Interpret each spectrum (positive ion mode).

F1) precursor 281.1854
strong (>30%): 195.113 [C10H15N2O2+ (C5H10O lost)] 281.186 [C15H25N2O3+ precursor]
medium (5-30%): 149.108 [C9H13N2+ (C6H12O3 lost)] 156.139 [C9H18NO+ (C6H7NO2 lost)] 177.103 [C10H13N2O+ (C5H12O2 lost)] 277.124
weak (<5%): 135.092 161.107 164.079 178.123 196.116 235.076 253.086
Call: Tentative composition C15H25N2O3+. This scan alone may not settle the call. Retention 11.2 min.

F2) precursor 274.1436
strong (>30%): 228.103 [C14H14NO2+ (C2H6O lost)] 256.097 256.133
medium (5-30%): 86.060 [C4H8NO+ (C12H12O2 lost)] 107.049 [C7H7O+ (C9H13NO2 lost)] 108.045 [C6H6NO+ (C10H14O2 lost)] 109.029 [C6H5O2+ (C10H15NO lost)] 126.055 [C6H8NO2+ (C10H12O lost)] 131.050 [C9H7O+ (C7H13NO2 lost)] 133.101 [C10H13+ (C6H7NO3 lost)] 149.060 [C9H9O2+ (C7H11NO lost)] 163.076 [C10H11O2+ (C6H9NO lost)] 164.071 [C9H10NO2+ (C7H10O lost)] 171.080 [C12H11O+ (C4H9NO2 lost)] 186.055 [C11H8NO2+ (C5H12O lost)] 214.050 214.086 228.065 233.079 246.111 256.063 274.143 [C16H20NO3+ precursor]
Call: Likely formula C16H19NO3 ([M+H]+, ion C16H20NO3+). Retention 11.2 min.

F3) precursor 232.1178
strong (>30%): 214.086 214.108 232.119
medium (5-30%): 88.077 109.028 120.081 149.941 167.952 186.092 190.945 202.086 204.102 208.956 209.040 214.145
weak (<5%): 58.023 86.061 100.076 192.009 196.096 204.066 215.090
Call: Tentative composition C10H18NO5+. This spectrum alone may not be enough to confirm it. Retention 11.2 min.

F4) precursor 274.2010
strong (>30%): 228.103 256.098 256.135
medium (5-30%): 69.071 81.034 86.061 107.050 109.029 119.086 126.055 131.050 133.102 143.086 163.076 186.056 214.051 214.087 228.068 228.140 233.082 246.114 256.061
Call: Tentative composition C14H28NO4+. This spectrum alone may not be enough to confirm it. Retention 11.2 min.

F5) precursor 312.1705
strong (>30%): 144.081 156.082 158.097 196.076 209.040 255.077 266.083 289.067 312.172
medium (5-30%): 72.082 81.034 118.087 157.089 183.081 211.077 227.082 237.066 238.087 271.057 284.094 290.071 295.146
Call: Fragments with one fitting formula: 158.097 C11H12N+, 156.082 C11H10N+, 144.081 C10H10N+, 118.087 C5H12NO2+, 81.034 C5H5O+, 72.082 C4H10N+. Retention 11.2 min.

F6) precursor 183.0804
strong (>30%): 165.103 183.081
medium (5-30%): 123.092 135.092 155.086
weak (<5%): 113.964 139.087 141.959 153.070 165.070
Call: Ion formula C13H11O+; adduct and structure open. May be an in-source fragment. Retention 11.2 min.

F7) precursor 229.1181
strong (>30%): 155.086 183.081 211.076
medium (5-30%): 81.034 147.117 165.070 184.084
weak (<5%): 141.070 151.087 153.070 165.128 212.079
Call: Ion formula C10H17N2O4+; adduct and structure open. This scan alone may not settle the call. Some main peaks are unassigned, so the spectrum may be mixed. Retention 11.2 min.

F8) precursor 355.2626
strong (>30%): 137.060 [C8H9O2+]
medium (5-30%): 109.065 [C7H9O+] 231.066 355.264 [C24H35O2+ precursor]
weak (<5%): 138.064 337.108
Call: Tentative composition C24H35O2+. This spectrum alone may not be enough to confirm it. Retention 11.2 min.
Structure candidates for C24H38O4 [M+H-2H2O]+, most likely first: 12% Apocholic acid, CC(CCC(=O)O)C1CCC2=C3CCC4CC(O)CCC4(C)C3CC(O)C21C; 88% other

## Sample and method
Source given for the study: cereal vinegar sediment (food)
Mass spectrometer: Q Exactive HF-X
Preparation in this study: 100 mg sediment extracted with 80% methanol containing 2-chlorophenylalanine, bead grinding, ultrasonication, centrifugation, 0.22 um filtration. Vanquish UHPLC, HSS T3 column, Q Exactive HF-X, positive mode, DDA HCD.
Method: positive mode, HSS T3, Q Exactive HF-X
Extract: 80% methanol
Material: cereal vinegar sediment
Study: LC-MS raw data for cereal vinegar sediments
